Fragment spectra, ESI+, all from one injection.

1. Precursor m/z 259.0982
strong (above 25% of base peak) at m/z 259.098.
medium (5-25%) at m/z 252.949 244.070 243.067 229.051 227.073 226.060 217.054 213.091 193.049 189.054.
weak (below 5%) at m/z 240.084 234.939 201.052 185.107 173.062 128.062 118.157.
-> Ion formula probably C15H15O4+. Eluted at 581 s.

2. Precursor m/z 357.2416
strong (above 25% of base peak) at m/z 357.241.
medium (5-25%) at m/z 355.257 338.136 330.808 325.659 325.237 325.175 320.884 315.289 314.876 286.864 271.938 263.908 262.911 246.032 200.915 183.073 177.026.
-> Ion formula probably C21H34NaO3+. This ion alone may not settle the call. Eluted at 581 s.

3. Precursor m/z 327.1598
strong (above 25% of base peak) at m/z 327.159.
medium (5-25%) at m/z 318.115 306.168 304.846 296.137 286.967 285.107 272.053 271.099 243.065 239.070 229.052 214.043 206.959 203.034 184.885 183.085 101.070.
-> Ion formula probably C20H23O4+. Eluted at 582 s.

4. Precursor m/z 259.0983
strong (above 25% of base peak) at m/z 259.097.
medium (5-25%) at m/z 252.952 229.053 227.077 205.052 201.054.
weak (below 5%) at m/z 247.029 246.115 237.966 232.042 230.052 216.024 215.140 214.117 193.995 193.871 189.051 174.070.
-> Ion formula C15H15O4+; adduct and structure open. A better scan would help confirm this. Eluted at 582 s.

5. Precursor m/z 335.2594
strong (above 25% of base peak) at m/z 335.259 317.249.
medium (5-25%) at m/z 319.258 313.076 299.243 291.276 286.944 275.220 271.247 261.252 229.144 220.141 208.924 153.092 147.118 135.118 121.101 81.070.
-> Ion formula probably C21H35O3+. Eluted at 583 s.
Peak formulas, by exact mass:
  81.070 = C6H9+
  121.101 = C9H13+
  147.118 = C11H15+
  153.092 = C9H13O2+
  317.249 = C21H33O2+
  335.259 = C21H35O3+ (precursor)
Structure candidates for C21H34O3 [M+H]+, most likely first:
  CC1(O)CCC2(C)C(CCC3C2CCC2(C)C(C(=O)O)CCC32)C1 0.08
  CC(=O)C1(O)CCC2C3CCC4CC(O)CCC4(C)C3CCC21C 0.06
  other 0.86

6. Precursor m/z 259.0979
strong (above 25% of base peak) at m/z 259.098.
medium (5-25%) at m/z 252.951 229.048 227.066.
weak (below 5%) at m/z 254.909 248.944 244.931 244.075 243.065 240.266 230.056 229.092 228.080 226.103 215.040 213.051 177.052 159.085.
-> Ion formula probably C15H15O4+. Eluted at 585 s.

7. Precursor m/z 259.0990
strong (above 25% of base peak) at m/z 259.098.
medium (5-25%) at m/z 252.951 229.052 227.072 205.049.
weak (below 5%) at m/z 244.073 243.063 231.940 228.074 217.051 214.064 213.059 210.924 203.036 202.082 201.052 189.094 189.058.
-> Ion formula probably C13H12FN4O+. Eluted at 587 s.

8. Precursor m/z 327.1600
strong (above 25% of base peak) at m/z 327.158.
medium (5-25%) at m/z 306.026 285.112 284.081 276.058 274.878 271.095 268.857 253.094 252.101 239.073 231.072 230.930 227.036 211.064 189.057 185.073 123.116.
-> Ion formula probably C20H23O4+. A better scan would help confirm this. Eluted at 587 s.

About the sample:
Source: Citrus sinensis
MS platform: maXis 4G
Preparation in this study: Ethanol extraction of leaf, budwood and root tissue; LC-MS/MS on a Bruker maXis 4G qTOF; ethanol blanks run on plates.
Sample: setting: orchard grove; material: Budwood; disease rating: 3.5; strain: Hamlin scion; extract: ethanol; health: Sick; genotype: rootstock Swingle
Title: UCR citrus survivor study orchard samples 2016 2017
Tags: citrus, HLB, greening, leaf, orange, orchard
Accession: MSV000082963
